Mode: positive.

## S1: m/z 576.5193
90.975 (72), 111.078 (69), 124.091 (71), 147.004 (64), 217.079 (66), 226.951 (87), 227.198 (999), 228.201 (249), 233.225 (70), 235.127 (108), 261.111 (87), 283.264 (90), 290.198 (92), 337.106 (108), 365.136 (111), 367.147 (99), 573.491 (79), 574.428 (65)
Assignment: Ion formula probably C33H70NO6+. This scan alone may not settle the call. Much of the strong signal is not assigned to this ion. Observed at 725 s.

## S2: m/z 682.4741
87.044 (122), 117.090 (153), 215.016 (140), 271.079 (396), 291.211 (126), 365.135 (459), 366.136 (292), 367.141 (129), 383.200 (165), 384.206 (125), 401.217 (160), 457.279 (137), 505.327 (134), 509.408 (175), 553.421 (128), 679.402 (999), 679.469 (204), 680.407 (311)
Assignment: Fragments with one fitting formula: 87.044 C4H7O2+. Observed at 561 s.

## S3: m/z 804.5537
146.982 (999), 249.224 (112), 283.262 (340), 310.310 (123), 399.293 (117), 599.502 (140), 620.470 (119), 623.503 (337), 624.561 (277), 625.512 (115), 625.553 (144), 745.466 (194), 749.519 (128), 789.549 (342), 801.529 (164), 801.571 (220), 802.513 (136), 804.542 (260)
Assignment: Ion formula probably C46H79NO8P+. This scan alone may not settle the call. Observed at 577 s.

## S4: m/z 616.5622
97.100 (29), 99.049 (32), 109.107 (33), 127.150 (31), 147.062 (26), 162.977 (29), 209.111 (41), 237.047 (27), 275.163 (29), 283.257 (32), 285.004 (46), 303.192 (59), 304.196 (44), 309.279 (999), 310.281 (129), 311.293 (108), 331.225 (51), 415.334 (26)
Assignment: Ranked ion formulas (unconfirmed): C40H74NO3+ (36% of fragment height). Observed at 739 s.

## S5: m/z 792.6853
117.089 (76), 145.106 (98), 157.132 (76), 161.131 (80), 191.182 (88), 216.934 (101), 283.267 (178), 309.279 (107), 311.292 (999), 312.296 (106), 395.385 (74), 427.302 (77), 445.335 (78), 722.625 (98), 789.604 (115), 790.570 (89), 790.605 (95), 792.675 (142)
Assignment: No confident match or formula. Observed at 777 s.

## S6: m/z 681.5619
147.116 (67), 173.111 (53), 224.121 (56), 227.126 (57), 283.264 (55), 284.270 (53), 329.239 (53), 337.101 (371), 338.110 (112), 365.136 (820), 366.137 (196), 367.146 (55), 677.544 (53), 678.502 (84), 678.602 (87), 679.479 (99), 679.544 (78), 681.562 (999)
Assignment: Fragments with one fitting formula: 147.116 C11H15+. Observed at 630 s.

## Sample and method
Sample origin: Homo sapiens
Mass spectrometer: maXis
Study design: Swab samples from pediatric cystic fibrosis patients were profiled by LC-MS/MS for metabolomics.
Method: maXis LC-MS/MS
Clinical group: pediatric cystic fibrosis
Data set: Pediatric CF samples
